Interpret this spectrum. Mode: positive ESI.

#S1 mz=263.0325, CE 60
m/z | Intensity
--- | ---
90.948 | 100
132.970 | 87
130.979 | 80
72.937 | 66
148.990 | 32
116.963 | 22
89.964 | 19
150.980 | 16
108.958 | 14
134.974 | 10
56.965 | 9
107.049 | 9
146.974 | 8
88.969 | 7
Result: Likely inorganic or metal-containing ion.

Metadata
Species named by the depositors: Homo sapiens
Data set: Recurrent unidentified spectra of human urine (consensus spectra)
